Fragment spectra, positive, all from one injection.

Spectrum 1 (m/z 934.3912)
m/z 73.0291: 478 C3H5O2+
m/z 85.0289: 312 C4H5O2+
m/z 97.0287: 390 C5H5O2+
m/z 115.0393: 623 C5H7O3+
m/z 127.0393: 230 C6H7O3+
m/z 133.0492: 167 C5H9O4+
m/z 145.0496: 304 C6H9O4+
m/z 150.0760: 110 C5H12NO4+
m/z 165.0910: 999 C10H13O2+
m/z 241.0710: 132 C11H13O6+
m/z 259.0820: 108 C11H15O7+
m/z 261.1119: 90 C15H17O4+
m/z 295.1020: 166 C11H19O9+
m/z 747.1013: 96
Assignment: Ion formula probably C42H64NO22+. Retention time: 4.8 min.

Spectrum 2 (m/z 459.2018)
m/z 73.0291: 89 C3H5O2+
m/z 137.0598: 999 C8H9O2+
m/z 151.0754: 99 C9H11O2+
m/z 163.0754: 81 C10H11O2+
m/z 175.0754: 207 C11H11O2+
m/z 177.0548: 83 C10H9O3+
m/z 189.0909: 89 C12H13O2+
m/z 195.1016: 281 C11H15O3+
m/z 219.1015: 97 C13H15O3+
m/z 261.1121: 128 C15H17O4+
m/z 311.1274: 86 C19H19O4+
m/z 337.1436: 97 C21H21O4+
m/z 355.1540: 121 C21H23O5+
m/z 367.1542: 131 C22H23O5+
Assignment: Ion formula probably C25H31O8+. Retention time: 4.8 min.

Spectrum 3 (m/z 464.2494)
m/z 73.0291: 481 C3H5O2+
m/z 79.0548: 140 C6H7+
m/z 85.0289: 459 C4H5O2+
m/z 93.0703: 999 C7H9+
m/z 97.0288: 307 C5H5O2+
m/z 107.0858: 219 C8H11+
m/z 115.0392: 291 C5H7O3+
m/z 127.0391: 244 C6H7O3+
m/z 133.0496: 361 C5H9O4+
m/z 135.1169: 713 C10H15+
m/z 145.0495: 396 C6H9O4+
m/z 163.0601: 157 C6H11O5+
m/z 241.0701: 88 C11H13O6+
m/z 259.0810: 146 C11H15O7+
Assignment: Tentatively CC1(C)C2C=C(COC3OC(COC4OCC(O)(CO)C4O)C(O)C(O)C3O)CC1C2 or a related isomer (C21H34O10, [M+NH4]+). Retention time: 4.9 min.
Structure candidates for C21H34O10 [M+NH4]+, most likely first: CC1(C)C2CC=C(COC3OC(COC4OCC(O)(CO)C4O)C(O)C(O)C3O)C1C2: 0.07 | CC1(C)C2CC=C(COC3OC(COC4OC(CO)C(O)C4O)C(O)C(O)C3O)C1C2: 0.06 | CC1(C)C2C=C(COC3OC(COC4OCC(O)(CO)C4O)C(O)C(O)C3O)CC1C2: 0.06 | CC1(C)C2CC=C(COC3OC(COC4OCC(O)C(O)C4O)C(O)C(O)C3O)C1C2: 0.05 | not listed: 0.76

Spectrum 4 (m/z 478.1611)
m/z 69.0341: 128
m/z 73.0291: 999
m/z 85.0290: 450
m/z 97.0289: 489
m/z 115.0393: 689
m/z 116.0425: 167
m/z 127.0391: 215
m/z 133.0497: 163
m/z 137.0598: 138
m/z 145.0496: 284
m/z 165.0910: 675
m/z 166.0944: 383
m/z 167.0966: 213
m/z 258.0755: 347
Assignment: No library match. Formula candidates: C25H24N3O7+ 0.36. By mass alone: 145.0496 C6H9O4+, 133.0497 C5H9O4+, 127.0391 C6H7O3+, 115.0393 C5H7O3+, 97.0289 C5H5O2+, 85.0290 C4H5O2+, 73.0291 C3H5O2+, 69.0341 C4H5O+. Retention time: 4.8 min.

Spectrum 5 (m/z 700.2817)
m/z 85.0290: 235 C4H5O2+
m/z 97.0291: 68 C5H5O2+
m/z 127.0391: 109 C6H7O3+
m/z 137.0598: 688 C8H9O2+
m/z 145.0495: 248 C6H9O4+
m/z 163.0609: 54 C6H11O5+
m/z 163.0755: 63 C10H11O2+
m/z 223.0963: 42 C12H15O4+
m/z 291.1018: 79 C19H15O3+
m/z 305.1170: 51 C20H17O3+
m/z 323.1278: 231 C20H19O4+
m/z 341.1381: 999 C20H21O5+
m/z 359.1486: 805 C20H23O6+
Assignment: Tentatively Matairesinol 4'-O-beta-gentiobioside, COc1cc(CC2COC(=O)C2Cc2ccc(OC3OC(COC4OC(CO)C(O)C(O)C4O)C(O)C(O)C3O)c(OC)c2)ccc1O or a related isomer (C32H42O16, [M+NH4]+). Retention time: 4.9 min.
Structure candidates for C32H42O16 [M+NH4]+, most likely first: Matairesinol 4'-O-beta-gentiobioside, COc1cc(CC2COC(=O)C2Cc2ccc(OC3OC(COC4OC(CO)C(O)C(O)C4O)C(O)C(O)C3O)c(OC)c2)ccc1O: 0.18 | COc1cc(CC2COC(=O)C2Cc2ccc(OC3OC(CO)C(O)C(O)C3O)c(OC)c2)ccc1OC1OC(CO)C(O)C(O)C1O: 0.05 | not listed: 0.77

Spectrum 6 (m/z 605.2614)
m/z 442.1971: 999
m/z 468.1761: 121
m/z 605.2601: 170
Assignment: Ion formula probably C31H41O12+. Another ion of the same compound would help confirm this. Retention time: 4.9 min.

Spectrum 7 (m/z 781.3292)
m/z 336.8471: 48
m/z 408.1927: 104 C25H28O5+•
m/z 452.1814: 542
m/z 482.1924: 993 C27H30O8+•
m/z 589.2654: 162 C31H41O11+
m/z 619.2756: 999 C32H43O12+
m/z 644.2451: 305 C33H40O13+•
m/z 781.3297: 360 C38H53O17+ precursor
Assignment: Ion formula probably C38H53O17+. Another ion of the same compound would help confirm this. Retention time: 4.9 min.

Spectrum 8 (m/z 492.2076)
m/z 57.0343: 64 C3H5O+
m/z 69.0341: 42 C4H5O+
m/z 73.0291: 224 C3H5O2+
m/z 85.0290: 115 C4H5O2+
m/z 97.0288: 163 C5H5O2+
m/z 115.0392: 232 C5H7O3+
m/z 127.0390: 60 C6H7O3+
m/z 133.0496: 56 C5H9O4+
m/z 145.0495: 89 C6H9O4+
m/z 149.0595: 44 C9H9O2+
m/z 181.0859: 999 C10H13O3+
Assignment: Tentatively C=CCc1cc(OC)c(O)c(OC2OC(COC3OCC(O)(CO)C3O)C(O)C(O)C2O)c1 or a related isomer (C21H30O12, [M+NH4]+). Likely class: Organooxygen compounds. Retention time: 4.8 min.

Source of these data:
Sample origin: Sequoiadendron giganteum
Mass spectrometer: Orbitrap Fusion
Study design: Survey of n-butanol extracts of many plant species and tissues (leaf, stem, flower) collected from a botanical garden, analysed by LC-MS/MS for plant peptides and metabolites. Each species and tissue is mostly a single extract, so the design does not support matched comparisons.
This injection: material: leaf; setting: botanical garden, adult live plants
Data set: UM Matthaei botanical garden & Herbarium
